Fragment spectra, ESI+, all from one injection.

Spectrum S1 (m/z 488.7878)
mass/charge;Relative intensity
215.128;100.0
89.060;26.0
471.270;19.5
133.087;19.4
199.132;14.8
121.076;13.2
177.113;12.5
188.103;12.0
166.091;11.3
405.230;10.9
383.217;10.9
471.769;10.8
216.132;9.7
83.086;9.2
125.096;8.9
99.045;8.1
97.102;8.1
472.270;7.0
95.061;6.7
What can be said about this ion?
By mass alone: 133.087 C6H13O3+, 125.096 C8H13O+, 121.076 C7H9N2+, 99.045 C5H7O2+, 97.102 C7H13+, 95.061 C5H7N2+, 89.060 C4H9O2+, 83.086 C6H11+. Possible markers: 133.087 (polyethylene glycol unit), 89.060 (polyethylene glycol unit). It comes off at 11.7 min.

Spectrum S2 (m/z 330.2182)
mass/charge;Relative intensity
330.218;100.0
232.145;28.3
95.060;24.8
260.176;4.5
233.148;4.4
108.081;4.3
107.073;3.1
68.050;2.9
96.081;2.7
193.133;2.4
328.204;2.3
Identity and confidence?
Candidate ion formulas, none certain: C19H28N3O2+ (score 0.69, explains 79%). Top candidate: [M+H]+ of C19H27N3O2. Under C19H28N3O2+: fragment formulas: 260.176 C15H22N3O+, 232.145 C13H18N3O+, 193.133 C11H17N2O+, 108.081 C7H10N+, 96.081 C6H10N+, 95.060 C5H7N2+, 68.050 C4H6N+. It comes off at 8.5 min.

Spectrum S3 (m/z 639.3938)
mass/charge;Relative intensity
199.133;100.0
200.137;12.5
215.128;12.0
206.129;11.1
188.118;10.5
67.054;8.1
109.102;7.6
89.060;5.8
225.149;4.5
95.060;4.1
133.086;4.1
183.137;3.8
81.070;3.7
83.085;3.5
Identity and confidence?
By mass alone: 89.060 C4H9O2+, 67.054 C5H7+. It comes off at 11.8 min.

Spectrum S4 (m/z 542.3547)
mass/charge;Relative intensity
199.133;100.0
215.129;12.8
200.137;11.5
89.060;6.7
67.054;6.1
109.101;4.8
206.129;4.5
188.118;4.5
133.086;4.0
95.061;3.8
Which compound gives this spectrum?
C25H52NO11+; most likely C25H48O11 as [M+NH4]+. No structure assigned. It comes off at 11.5 min.
Fragment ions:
- 67.054 C5H7+
- 89.060 C4H9O2+
- 109.101 C8H13+
- 133.086 C6H13O3+
- 199.133 C11H19O3+
- 215.129 C11H19O4+

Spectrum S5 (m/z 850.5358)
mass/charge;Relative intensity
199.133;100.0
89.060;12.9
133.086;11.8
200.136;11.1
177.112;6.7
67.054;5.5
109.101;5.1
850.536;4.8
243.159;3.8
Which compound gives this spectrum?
By mass alone: 133.086 C6H13O3+, 109.101 C8H13+, 89.060 C4H9O2+, 67.054 C5H7+. It comes off at 12.1 min.

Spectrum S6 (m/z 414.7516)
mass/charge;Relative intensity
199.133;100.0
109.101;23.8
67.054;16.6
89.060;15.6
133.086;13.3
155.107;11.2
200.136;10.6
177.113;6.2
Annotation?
By mass alone: 155.107 C9H15O2+, 133.086 C6H13O3+, 109.101 C8H13+, 89.060 C4H9O2+, 67.054 C5H7+. Possible markers: 89.060 (polyethylene glycol unit). It comes off at 12.1 min.

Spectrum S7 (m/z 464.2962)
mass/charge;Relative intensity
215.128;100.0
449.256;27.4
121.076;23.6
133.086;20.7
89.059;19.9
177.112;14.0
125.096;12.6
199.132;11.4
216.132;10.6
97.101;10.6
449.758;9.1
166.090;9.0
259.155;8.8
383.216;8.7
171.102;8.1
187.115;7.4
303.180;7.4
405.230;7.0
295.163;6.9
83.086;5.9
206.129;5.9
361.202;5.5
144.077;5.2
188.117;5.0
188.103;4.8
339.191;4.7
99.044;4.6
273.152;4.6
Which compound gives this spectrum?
By mass alone: 171.102 C9H15O3+, 144.077 C5H10N3O2+, 133.086 C6H13O3+, 125.096 C8H13O+, 121.076 C7H9N2+, 97.101 C7H13+, 89.059 C4H9O2+, 83.086 C6H11+. Possible markers: 133.086 (polyethylene glycol unit), 89.059 (polyethylene glycol unit). It comes off at 11.6 min.

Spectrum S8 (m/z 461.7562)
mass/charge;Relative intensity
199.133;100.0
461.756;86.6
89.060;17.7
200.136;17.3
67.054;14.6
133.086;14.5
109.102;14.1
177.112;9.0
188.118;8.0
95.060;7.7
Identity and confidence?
By mass alone: 133.086 C6H13O3+, 109.102 C8H13+, 95.060 C5H7N2+, 89.060 C4H9O2+, 67.054 C5H7+. Possible markers: 89.060 (polyethylene glycol unit). It comes off at 12.2 min.

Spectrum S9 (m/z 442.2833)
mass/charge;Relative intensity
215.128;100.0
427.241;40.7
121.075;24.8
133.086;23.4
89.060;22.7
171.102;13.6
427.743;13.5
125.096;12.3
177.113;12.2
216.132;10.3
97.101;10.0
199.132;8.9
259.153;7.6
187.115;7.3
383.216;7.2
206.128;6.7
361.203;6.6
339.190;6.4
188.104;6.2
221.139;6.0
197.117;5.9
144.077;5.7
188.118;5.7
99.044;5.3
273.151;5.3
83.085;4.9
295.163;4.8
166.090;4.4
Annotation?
By mass alone: 171.102 C9H15O3+, 144.077 C5H10N3O2+, 133.086 C6H13O3+, 125.096 C8H13O+, 99.044 C5H7O2+, 97.101 C7H13+, 89.060 C4H9O2+. Possible markers: 133.086 (polyethylene glycol unit), 89.060 (polyethylene glycol unit). It comes off at 11.6 min.

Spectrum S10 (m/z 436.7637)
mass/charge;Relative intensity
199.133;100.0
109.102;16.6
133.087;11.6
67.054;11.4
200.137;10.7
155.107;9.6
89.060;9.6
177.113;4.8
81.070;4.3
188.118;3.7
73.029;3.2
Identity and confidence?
By mass alone: 155.107 C9H15O2+, 133.087 C6H13O3+, 109.102 C8H13+, 89.060 C4H9O2+, 67.054 C5H7+. It comes off at 12.2 min.

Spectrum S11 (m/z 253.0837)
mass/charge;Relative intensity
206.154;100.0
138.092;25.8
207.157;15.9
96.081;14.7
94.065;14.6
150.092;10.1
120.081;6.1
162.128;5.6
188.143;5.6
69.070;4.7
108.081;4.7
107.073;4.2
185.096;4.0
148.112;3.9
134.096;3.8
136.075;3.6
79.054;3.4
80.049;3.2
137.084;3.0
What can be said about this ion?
Composition C14H14NaO3+; not identified further. This ion alone may not settle the call. Much of the strong signal is not assigned to this ion. It comes off at 12.3 min.

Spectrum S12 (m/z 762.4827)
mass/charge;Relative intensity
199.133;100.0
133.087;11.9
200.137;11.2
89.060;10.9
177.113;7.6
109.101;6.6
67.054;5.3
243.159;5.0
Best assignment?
Tentative composition C35H72NO16+. It comes off at 12.0 min.
Fragment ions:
- 67.054 C5H7+
- 89.060 C4H9O2+
- 109.101 C8H13+
- 133.087 C6H13O3+
- 177.113 C8H17O4+
- 199.133 C11H19O3+
- 243.159 C13H23O4+

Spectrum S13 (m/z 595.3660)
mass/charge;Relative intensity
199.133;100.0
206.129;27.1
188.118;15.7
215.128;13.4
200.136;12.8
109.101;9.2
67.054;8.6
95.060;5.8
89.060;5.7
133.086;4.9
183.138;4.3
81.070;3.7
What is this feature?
By mass alone: 109.101 C8H13+, 95.060 C5H7N2+, 89.060 C4H9O2+, 67.054 C5H7+. It comes off at 11.7 min.

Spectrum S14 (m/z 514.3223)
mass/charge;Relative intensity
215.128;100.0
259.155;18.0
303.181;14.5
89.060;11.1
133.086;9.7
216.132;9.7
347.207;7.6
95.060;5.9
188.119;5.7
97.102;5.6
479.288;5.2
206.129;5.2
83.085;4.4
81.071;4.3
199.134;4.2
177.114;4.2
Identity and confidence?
C23H48NO11+; most likely C23H44O11 as [M+NH4]+. No structure assigned. It comes off at 10.8 min.
Fragment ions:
- 81.071 C6H9+
- 83.085 C6H11+
- 89.060 C4H9O2+
- 97.102 C7H13+
- 133.086 C6H13O3+
- 199.134 C11H19O3+
- 215.128 C11H19O4+
- 259.155 C13H23O5+
Candidates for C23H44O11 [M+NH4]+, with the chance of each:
- O=C(O)CCCCCCCC(=O)OCCOCCOCCOCCOCCOCCOCCO (in silico) (0.15)
- O=C(CCCCCCCC(=O)OCCOCCOCCOCCO)OCCOCCOCCO (in silico) (0.07)
- something else (0.78)

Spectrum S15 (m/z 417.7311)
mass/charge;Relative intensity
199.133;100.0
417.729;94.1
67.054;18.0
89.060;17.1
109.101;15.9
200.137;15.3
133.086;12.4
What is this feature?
By mass alone: 133.086 C6H13O3+, 109.101 C8H13+, 89.060 C4H9O2+, 67.054 C5H7+. Possible markers: 89.060 (polyethylene glycol unit). It comes off at 12.1 min.

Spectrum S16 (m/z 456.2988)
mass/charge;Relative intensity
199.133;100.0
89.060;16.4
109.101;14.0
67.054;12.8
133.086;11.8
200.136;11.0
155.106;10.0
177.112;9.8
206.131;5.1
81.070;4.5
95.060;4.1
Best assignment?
By mass alone: 133.086 C6H13O3+, 109.101 C8H13+, 89.060 C4H9O2+, 67.054 C5H7+. Possible markers: 89.060 (polyethylene glycol unit). Candidate ion formulas, none certain: C21H46NO7S+ (score 0.10, explains 79%). It comes off at 12.2 min.

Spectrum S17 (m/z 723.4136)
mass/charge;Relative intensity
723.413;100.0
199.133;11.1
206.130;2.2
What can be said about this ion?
Tentative composition C33H64NaO15+. This ion alone may not settle the call. It comes off at 11.9 min.
Fragment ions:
- 199.133 C11H19O3+
- 206.130 C13H18O2+•
- 723.413 C33H64NaO15+ (precursor)

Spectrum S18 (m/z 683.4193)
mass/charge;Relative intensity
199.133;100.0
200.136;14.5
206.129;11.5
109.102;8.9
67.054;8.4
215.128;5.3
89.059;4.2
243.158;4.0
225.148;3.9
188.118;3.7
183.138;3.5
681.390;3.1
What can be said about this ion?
By mass alone: 109.102 C8H13+, 67.054 C5H7+. It comes off at 11.9 min.

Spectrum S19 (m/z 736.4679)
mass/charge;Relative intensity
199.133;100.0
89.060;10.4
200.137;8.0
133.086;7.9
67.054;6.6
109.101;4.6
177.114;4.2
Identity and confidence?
By mass alone: 133.086 C6H13O3+, 89.060 C4H9O2+, 67.054 C5H7+. It comes off at 11.9 min.

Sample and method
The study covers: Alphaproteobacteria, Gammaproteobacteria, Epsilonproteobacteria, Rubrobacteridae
Instrument: maXis
Material: bacterial cells
Extract: acetone extract of biomass
Method: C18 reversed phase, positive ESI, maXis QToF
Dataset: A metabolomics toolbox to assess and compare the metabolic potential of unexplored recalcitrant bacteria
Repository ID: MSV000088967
